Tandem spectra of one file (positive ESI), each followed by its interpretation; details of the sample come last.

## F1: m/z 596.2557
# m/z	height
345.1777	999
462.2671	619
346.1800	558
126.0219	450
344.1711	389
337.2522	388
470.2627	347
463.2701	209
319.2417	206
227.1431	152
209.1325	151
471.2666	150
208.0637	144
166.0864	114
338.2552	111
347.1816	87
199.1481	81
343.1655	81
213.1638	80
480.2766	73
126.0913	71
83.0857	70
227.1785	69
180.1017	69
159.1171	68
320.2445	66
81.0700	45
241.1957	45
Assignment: Tentative composition C26H46NO10S2+. Confidence 0.52. tR 3.2 min.
Annotated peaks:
81.0700 C6H9+
83.0857 C6H11+
126.0219 C2H8NO3S+
126.0913 C7H12NO+
159.1171 C12H15+
166.0864 C9H12NO2+
180.1017 C10H14NO2+
199.1481 C15H19+
208.0637 C7H14NO4S+
209.1325 C16H17+
213.1638 C16H21+
227.1431 C16H19O+
227.1785 C17H23+
241.1957 C18H25+
319.2417 C24H31+
337.2522 C24H33O+
462.2671 C22H40NO9+
Possible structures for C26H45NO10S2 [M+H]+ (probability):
3-Sulfocholyltaurine, CC(CCC(=O)NCCS(=O)(=O)O)C1CCC2C3C(O)CC4CC(OS(=O)(=O)O)CCC4(C)C3CC(O)C12C 35%
not listed 65%

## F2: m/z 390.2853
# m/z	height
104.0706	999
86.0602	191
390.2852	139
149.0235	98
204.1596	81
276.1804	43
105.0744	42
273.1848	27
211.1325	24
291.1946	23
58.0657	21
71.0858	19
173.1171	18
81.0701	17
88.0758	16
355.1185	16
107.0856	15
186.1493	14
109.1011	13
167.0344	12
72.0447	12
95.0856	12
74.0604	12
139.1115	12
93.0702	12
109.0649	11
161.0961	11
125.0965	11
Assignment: Tentative composition C20H40NO6+. This scan alone may not settle the call. Confidence 0.72. tR 3.1 min.
Annotated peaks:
86.0602 C4H8NO+
104.0706 C4H10NO2+
149.0235 C8H5O3+
204.1596 C10H22NO3+
276.1804 C13H26NO5+
390.2852 precursor

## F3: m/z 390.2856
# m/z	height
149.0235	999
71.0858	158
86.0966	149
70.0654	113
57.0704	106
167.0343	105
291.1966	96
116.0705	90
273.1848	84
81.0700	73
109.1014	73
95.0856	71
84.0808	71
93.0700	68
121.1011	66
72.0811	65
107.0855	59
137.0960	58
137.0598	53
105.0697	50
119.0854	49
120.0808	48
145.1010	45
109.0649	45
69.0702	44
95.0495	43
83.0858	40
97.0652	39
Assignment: Tentative composition C20H40NO6+. This scan alone may not settle the call. Confidence 0.69. tR 2.9 min.
Annotated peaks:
57.0704 C4H9+
69.0702 C5H9+
70.0654 C4H8N+
71.0858 C5H11+
72.0811 C4H10N+
81.0700 C6H9+
83.0858 C6H11+
84.0808 C5H10N+
86.0966 C5H12N+
93.0700 C7H9+
95.0495 C6H7O+
95.0856 C7H11+
105.0697 C8H9+
107.0855 C8H11+
109.0649 C7H9O+
109.1014 C8H13+
116.0705 C5H10NO2+
119.0854 C9H11+
120.0808 C8H10N+
137.0598 C8H9O2+
137.0960 C9H13O+
145.1010 C11H13+
149.0235 C8H5O3+
167.0343 C8H7O4+
273.1848 C18H25O2+
291.1966 C18H27O3+ (loss of C2H13NO3)

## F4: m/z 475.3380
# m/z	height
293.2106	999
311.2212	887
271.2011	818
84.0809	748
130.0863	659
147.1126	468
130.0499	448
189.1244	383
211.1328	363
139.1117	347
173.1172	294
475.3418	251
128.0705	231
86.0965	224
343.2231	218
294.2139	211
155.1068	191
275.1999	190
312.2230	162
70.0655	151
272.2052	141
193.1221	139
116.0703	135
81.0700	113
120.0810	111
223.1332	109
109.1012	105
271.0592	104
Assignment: Tentative composition C24H47N2O7+. Confidence 0.59. tR 3.0 min.
Annotated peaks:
70.0655 C4H8N+
81.0700 C6H9+
84.0809 C5H10N+
86.0965 C5H12N+
109.1012 C8H13+
116.0703 C5H10NO2+
120.0810 C8H10N+
128.0705 C6H10NO2+
130.0499 C5H8NO3+
130.0863 C6H12NO2+
139.1117 C9H15O+
147.1126 C6H15N2O2+
155.1068 C9H15O2+
173.1172 C9H17O3+
189.1244 C8H17N2O3+
193.1221 C12H17O2+
211.1328 C12H19O3+
223.1332 C13H19O3+
271.2011 C14H27N2O3+
311.2212 C18H31O4+
343.2231 C17H31N2O5+
475.3418 precursor

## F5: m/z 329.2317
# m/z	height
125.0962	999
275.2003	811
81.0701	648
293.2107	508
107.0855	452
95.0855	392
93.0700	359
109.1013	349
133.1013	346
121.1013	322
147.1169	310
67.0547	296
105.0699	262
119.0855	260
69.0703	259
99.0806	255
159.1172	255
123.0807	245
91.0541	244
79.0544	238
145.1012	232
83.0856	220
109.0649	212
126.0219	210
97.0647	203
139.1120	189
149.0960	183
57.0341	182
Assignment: Precursor loses 2 H2O to 293.2107, 3 H2O to 275.2003. Small ions: 159.1172 C12H15+, 147.1169 C11H15+, 145.1012 C11H13+, 133.1013 C10H13+, 119.0855 C9H11+, 109.1013 C8H13+, 107.0855 C8H11+, 105.0699 C8H9+, 95.0855 C7H11+, 93.0700 C7H9+, 91.0541 C7H7+, 83.0856 C6H11+, 81.0701 C6H9+, 79.0544 C6H7+, 69.0703 C5H9+, 67.0547 C5H7+, 57.0341 C3H5O+. Commonly read as 91.0541 (benzyl or tropylium), though other structures fit. tR 3.0 min.

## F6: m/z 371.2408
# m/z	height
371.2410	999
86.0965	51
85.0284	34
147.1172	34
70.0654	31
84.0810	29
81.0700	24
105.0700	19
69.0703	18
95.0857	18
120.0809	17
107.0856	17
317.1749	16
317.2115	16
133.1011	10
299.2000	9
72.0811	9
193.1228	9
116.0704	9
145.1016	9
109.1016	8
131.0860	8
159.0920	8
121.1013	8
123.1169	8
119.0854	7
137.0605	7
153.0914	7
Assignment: Tentative composition C16H31N6O4+. The call may need more than this one scan. Confidence 0.63. tR 2.9 min.
Annotated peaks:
69.0703 C5H9+
70.0654 C4H8N+
72.0811 C4H10N+
81.0700 C6H9+
84.0810 C5H10N+
85.0284 C4H5O2+
86.0965 C5H12N+
95.0857 C7H11+
105.0700 C8H9+
107.0856 C8H11+
109.1016 C8H13+
116.0704 C5H10NO2+
119.0854 C9H11+
120.0809 C8H10N+
123.1169 C9H15+
131.0860 C10H11+
133.1011 C10H13+
137.0605 C8H9O2+
145.1016 C11H13+
147.1172 C11H15+
153.0914 C9H13O2+
159.0920 C10H11N2+
193.1228 C12H17O2+
299.2000 C16H23N6+ (loss of H8O4)
371.2410 precursor

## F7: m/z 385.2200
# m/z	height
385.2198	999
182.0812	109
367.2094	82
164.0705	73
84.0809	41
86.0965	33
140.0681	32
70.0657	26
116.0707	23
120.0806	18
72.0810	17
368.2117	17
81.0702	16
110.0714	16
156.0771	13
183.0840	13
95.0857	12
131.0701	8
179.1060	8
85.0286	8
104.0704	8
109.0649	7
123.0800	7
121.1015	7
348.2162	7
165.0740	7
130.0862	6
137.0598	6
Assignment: Precursor loses H2O to 367.2094. Small ions: 120.0806 C8H10N+, 116.0707 C5H10NO2+, 104.0704 C4H10NO2+, 95.0857 C7H11+, 86.0965 C5H12N+, 85.0286 C4H5O2+, 84.0809 C5H10N+, 81.0702 C6H9+, 72.0810 C4H10N+, 70.0657 C4H8N+. Commonly read as 120.0806 (phenylalanine immonium), 86.0965 (leucine or isoleucine immonium), 84.0809 (lysine or pipecolate immonium), though other structures fit. tR 2.9 min.

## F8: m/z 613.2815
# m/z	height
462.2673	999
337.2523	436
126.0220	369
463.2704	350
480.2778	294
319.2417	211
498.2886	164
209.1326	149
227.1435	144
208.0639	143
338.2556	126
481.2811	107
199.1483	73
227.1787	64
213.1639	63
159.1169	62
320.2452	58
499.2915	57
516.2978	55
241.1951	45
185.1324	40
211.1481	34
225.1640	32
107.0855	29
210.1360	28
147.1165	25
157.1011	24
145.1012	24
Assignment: [M+NH4]+ of C26H45NO10S2; a weak lead is 3-Sulfocholyltaurine, CC(CCC(=O)NCCS(=O)(=O)O)C1CCC2C3C(O)CC4CC(OS(=O)(=O)O)CCC4(C)C3CC(O)C12C or something close to it. Likely class: Steroids and steroid derivatives. Confidence 0.52. tR 3.1 min.
Annotated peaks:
126.0220 C2H8NO3S+
159.1169 C12H15+
185.1324 C14H17+
199.1483 C15H19+
208.0639 C7H14NO4S+
213.1639 C16H21+
227.1435 C16H19O+
227.1787 C17H23+
241.1951 C18H25+
462.2673 C22H40NO9+
480.2778 C22H42NO10+
498.2886 C23H48NO6S2+
516.2978 C26H46NO7S+ (loss of H3NO3S)
Possible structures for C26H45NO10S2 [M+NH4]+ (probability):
3-Sulfocholyltaurine, CC(CCC(=O)NCCS(=O)(=O)O)C1CCC2C3C(O)CC4CC(OS(=O)(=O)O)CCC4(C)C3CC(O)C12C 28%
CC(CCC(=O)NCCS(=O)(=O)O)C1CCC2C3C(OS(=O)(=O)O)CC4CC(O)CCC4(C)C3CC(O)C12C 14%
CC(CCC(=O)NCCS(=O)(=O)O)C1CCC2C3C(O)CC4CC(O)CCC4(C)C3CC(OS(=O)(=O)O)C12C (in silico) 3%
not listed 55%

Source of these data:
Species: Mus musculus
MS platform: Q Exactive
Preparation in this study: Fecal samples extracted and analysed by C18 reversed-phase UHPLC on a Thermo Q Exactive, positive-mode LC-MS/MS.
Time: day 4 of sleep disruption
Material: feces
Treatment: sleep disruption
Method: C18 RP UHPLC, Q Exactive, positive mode
Strain: C57BL/6N
Medium: regular chow diet
Latitude and longitude as deposited: 42.06 N, 87.67 W
Data set: ONR MouseStudy
Repository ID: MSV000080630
